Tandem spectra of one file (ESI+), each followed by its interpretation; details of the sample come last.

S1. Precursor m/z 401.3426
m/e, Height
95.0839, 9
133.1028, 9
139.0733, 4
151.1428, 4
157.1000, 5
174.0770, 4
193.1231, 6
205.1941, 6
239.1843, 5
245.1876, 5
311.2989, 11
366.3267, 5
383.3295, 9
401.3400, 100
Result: Tentative composition C27H45O2+. RT = 483 s

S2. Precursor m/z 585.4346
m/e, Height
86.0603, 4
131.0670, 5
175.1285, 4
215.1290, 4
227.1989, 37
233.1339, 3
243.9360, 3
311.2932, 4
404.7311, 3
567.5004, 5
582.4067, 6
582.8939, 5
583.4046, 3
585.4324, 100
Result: Tentative composition C31H62NaO8+. This scan alone may not settle the call. RT = 511 s.
Peak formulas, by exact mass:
227.1989 C14H27O2+
311.2932 C20H39O2+
585.4324 precursor

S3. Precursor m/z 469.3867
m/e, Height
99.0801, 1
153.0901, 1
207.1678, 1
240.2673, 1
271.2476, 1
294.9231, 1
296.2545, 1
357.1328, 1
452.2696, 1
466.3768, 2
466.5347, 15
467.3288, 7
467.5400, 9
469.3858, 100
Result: Tentative composition C26H54NaO5+. Another ion of the same compound would help confirm this. RT = 511 s

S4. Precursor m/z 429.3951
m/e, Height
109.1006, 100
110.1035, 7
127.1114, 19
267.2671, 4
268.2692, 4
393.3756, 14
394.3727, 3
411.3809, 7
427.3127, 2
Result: Ion formula C26H53O4+; adduct and structure open. This scan alone may not settle the call. RT = 500 s.
Peak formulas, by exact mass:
109.1006 C8H13+
127.1114 C8H15O+
267.2671 C18H35O+
411.3809 C26H51O3+

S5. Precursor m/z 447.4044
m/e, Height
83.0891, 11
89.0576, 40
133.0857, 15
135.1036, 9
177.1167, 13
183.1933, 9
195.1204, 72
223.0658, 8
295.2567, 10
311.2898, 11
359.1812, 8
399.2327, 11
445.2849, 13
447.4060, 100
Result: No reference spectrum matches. No confident formula. Fragments with one fitting formula: 133.0857 C6H13O3+. Often a marker: 133.0857 (polyethylene glycol unit); isomers are possible. RT = 511 s

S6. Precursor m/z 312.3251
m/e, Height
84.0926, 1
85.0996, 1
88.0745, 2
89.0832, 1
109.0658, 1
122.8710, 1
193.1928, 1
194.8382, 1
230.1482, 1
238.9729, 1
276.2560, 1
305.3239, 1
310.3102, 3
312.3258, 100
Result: Tentative composition C20H42NO+. RT = 482 s

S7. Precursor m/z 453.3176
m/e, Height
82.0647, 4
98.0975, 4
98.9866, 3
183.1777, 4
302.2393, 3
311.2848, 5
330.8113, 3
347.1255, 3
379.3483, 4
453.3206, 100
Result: Tentative composition C26H45O6+. This scan alone may not settle the call. RT = 481 s

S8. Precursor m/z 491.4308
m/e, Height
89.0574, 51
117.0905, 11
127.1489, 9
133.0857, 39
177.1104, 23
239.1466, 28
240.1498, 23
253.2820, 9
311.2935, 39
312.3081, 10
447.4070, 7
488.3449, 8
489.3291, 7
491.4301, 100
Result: Ion formula C28H59O6+; adduct and structure open. This scan alone may not settle the call. RT = 509 s

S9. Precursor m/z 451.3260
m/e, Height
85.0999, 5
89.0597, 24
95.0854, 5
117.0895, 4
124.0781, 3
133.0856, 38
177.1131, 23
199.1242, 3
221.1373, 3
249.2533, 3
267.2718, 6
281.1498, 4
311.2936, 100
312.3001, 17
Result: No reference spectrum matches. Tentative formulas, best first: C23H47O8+ (score 0.54, explains 61%). If right, neutral C23H46O8, [M+H]+. Under C23H47O8+: fragments: 311.2936 C20H39O2+, 133.0856 C6H13O3+, 95.0854 C7H11+, 89.0597 C4H9O2+, 85.0999 C6H13+. RT = 475 s

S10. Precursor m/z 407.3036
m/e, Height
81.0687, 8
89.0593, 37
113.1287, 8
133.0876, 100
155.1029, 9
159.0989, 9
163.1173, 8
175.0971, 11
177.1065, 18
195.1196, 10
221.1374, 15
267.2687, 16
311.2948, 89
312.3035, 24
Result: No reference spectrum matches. No confident formula. Fragments with one fitting formula: 89.0593 C4H9O2+, 81.0687 C6H9+. Often a marker: 89.0593 (polyethylene glycol unit); isomers are possible. RT = 477 s

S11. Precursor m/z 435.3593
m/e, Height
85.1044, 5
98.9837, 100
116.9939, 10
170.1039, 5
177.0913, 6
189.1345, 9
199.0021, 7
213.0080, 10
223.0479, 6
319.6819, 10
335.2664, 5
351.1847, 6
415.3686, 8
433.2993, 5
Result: [M+H]+ of C24H51O4P; best candidate, uncertain: Tris(2-ethylhexyl)phosphate, CCCCC(CC)COP(=O)(OCC(CC)CCCC)OCC(CC)CCCC. This scan alone may not settle the call. RT = 502 s.
Peak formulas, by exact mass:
98.9837 H4O4P+
Possible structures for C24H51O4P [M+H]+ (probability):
Tris(2-ethylhexyl)phosphate, CCCCC(CC)COP(=O)(OCC(CC)CCCC)OCC(CC)CCCC 54%
not listed 46%

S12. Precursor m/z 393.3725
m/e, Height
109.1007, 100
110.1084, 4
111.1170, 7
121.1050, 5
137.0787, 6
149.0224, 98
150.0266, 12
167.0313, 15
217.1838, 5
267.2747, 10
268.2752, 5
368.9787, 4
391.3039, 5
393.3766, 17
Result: Tentative composition C26H49O2+. This scan alone may not settle the call. RT = 500 s

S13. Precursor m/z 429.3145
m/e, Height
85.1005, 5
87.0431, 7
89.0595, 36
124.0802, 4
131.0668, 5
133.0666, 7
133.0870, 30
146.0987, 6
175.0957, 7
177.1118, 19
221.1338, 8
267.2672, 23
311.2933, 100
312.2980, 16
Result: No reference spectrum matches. No confident formula. Fragments with one fitting formula: 89.0595 C4H9O2+, 87.0431 C4H7O2+, 85.1005 C6H13+. Often a marker: 89.0595 (polyethylene glycol unit); isomers are possible. RT = 476 s

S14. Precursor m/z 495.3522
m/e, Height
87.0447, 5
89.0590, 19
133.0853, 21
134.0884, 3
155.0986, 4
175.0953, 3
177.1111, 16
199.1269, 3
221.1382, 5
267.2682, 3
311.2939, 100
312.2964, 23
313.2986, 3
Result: Tentative composition C24H52N2O6P+. This scan alone may not settle the call. RT = 472 s.
Peak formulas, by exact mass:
311.2939 C20H39O2+

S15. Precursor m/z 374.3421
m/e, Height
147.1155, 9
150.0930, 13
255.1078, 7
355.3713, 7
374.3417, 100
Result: Tentative composition C25H44NO+. RT = 512 s

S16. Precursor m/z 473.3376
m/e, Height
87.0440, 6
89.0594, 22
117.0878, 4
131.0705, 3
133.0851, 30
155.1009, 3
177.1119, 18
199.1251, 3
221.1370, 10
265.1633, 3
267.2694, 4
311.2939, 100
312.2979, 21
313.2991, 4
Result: Tentatively Phylloquinone, CC(=CCC1=C(C)C(=O)c2ccccc2C1=O)CCCC(C)CCCC(C)CCCC(C)C or a related isomer (C31H46O2, [M+Na]+). This scan alone may not settle the call. RT = 474 s.
Peak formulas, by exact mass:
87.0440 C4H7O2+
311.2939 C20H39O2+
Possible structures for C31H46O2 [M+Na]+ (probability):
Phylloquinone, CC(=CCC1=C(C)C(=O)c2ccccc2C1=O)CCCC(C)CCCC(C)CCCC(C)C 53%
not listed 47%

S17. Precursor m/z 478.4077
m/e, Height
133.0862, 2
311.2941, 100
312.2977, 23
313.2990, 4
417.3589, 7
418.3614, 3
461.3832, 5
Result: Ion formula C26H56NO6+; adduct and structure open. Much of the strong signal is not assigned to this ion. RT = 490 s

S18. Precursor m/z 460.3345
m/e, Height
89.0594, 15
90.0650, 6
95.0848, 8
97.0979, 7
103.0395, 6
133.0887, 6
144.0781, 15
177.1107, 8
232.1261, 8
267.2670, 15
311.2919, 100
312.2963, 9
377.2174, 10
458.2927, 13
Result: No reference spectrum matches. No confident formula. Fragments with one fitting formula: 95.0848 C7H11+, 89.0594 C4H9O2+. RT = 475 s

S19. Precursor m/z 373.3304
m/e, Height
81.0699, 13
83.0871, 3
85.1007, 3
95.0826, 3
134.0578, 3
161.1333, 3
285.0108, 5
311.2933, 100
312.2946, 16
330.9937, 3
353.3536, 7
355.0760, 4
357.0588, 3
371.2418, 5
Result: C22H45O4+; most likely C22H44O4 as [M+H]+. No structure assigned. This scan alone may not settle the call. RT = 492 s.
Peak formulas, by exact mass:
81.0699 C6H9+
311.2933 C20H39O2+
Possible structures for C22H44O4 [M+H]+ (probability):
2-(2-hydroxyethoxy)ethyl octadecanoate, CCCCCCCCCCCCCCCCCC(=O)OCCOCCO 32%
2-(2-hydroxyethoxy)ethyl 16-methylheptadecanoate, CC(C)CCCCCCCCCCCCCCC(=O)OCCOCCO 8%
2-(2-hydroxyethoxy)ethyl 2-octyldecanoate, CCCCCCCCC(CCCCCCCC)C(=O)OCCOCCO 6%
not listed 54%

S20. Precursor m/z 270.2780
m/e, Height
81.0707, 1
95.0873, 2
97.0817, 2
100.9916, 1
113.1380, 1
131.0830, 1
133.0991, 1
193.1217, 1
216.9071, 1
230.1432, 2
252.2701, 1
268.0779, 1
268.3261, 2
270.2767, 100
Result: Tentative composition C17H36NO+. This scan alone may not settle the call. RT = 486 s

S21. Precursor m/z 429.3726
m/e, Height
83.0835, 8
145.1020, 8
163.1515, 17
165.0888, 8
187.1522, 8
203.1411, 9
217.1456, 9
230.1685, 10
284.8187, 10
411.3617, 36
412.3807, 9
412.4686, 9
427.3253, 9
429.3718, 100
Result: Ion formula C29H49O2+; adduct and structure open. RT = 510 s

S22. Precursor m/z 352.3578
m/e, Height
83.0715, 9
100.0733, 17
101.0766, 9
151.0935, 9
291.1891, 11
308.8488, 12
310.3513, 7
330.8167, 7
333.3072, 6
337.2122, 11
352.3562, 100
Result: Tentative composition C23H46NO+. This scan alone may not settle the call. RT = 509 s

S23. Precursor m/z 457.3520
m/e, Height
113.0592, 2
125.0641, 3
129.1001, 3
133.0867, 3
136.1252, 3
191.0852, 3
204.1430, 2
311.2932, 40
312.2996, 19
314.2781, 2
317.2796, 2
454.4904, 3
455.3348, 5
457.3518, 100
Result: Tentative composition C26H49O6+. RT = 482 s.
Peak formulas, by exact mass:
113.0592 C6H9O2+
311.2932 C20H39O2+
457.3518 precursor
Possible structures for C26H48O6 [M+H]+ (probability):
6-(2-octadecanoyloxyethoxy)-6-oxohexanoic acid, CCCCCCCCCCCCCCCCCC(=O)OCCOC(=O)CCCCC(=O)O 46%
not listed 54%

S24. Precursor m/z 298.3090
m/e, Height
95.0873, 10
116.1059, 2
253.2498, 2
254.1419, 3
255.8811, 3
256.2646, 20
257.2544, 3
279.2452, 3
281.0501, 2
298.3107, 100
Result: Ion formula C19H40NO+; adduct and structure open. This scan alone may not settle the call. RT = 475 s

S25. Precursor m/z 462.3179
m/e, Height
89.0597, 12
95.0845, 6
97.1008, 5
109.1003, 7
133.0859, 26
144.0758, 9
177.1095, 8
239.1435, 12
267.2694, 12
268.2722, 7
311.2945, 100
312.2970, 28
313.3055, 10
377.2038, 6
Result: Tentative composition C27H44NO5+. This scan alone may not settle the call. RT = 475 s.
Peak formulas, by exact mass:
95.0845 C7H11+
97.1008 C7H13+
109.1003 C8H13+
311.2945 C20H39O2+
Possible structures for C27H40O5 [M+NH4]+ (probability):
Nummularogenin, CC1CCC2(OC1)OC1CC3C4CCC5CC(O)C(=O)CC5(C)C4CC(=O)C3(C)C1C2C 7%
CC1CCC2(OC1)OC1CC3C4CCC5CC(O)CCC5(C)C4C(=O)C(=O)C3(C)C1C2C 6%
Kammogenin, CC1CCC2(OC1)OC1CC3C4CC=C5CC(O)C(O)CC5(C)C4CC(=O)C3(C)C1C2C 5%
CC1COC2(OC3CC4C5CCC6CC(O)CCC6(C)C5CC(=O)C4(C)C3C2C)C(=O)C1 3%
not listed 79%

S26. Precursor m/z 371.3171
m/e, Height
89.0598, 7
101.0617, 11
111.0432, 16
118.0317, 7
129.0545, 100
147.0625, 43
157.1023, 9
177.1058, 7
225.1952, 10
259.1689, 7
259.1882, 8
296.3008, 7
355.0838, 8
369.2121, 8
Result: Ion formula C22H43O4+; adduct and structure open. This scan alone may not settle the call. RT = 500 s.
Peak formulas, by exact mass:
111.0432 C6H7O2+
129.0545 C6H9O3+
259.1882 C14H27O4+

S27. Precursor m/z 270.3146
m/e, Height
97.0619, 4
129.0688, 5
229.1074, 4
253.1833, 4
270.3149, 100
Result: Tentative composition C18H40N+. This scan alone may not settle the call. RT = 495 s

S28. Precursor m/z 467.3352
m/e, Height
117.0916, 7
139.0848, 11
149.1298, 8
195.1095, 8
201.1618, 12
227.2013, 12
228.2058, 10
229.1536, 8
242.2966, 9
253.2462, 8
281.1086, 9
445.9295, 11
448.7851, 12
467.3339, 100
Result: Tentative composition C25H48NaO6+. Another ion of the same compound would help confirm this. RT = 509 s

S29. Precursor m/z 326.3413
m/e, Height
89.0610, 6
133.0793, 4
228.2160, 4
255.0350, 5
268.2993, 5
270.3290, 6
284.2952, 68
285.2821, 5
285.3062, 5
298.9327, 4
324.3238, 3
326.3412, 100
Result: Ion formula C21H44NO+; adduct and structure open. This scan alone may not settle the call. RT = 505 s.
Peak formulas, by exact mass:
268.2993 C18H38N+
284.2952 C18H38NO+
326.3412 precursor
Possible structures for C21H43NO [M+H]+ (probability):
N-propyloctadecanamide, CCCCCCCCCCCCCCCCCC(=O)NCCC 13%
not listed 87%

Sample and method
Organism: Homo sapiens
MS platform: maXis impact HD
Extract: 90% ethanol-water
Material: stool (fecal swab)
Method: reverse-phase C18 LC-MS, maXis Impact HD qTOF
Title: American Gut Phase 1 - Metabolomics
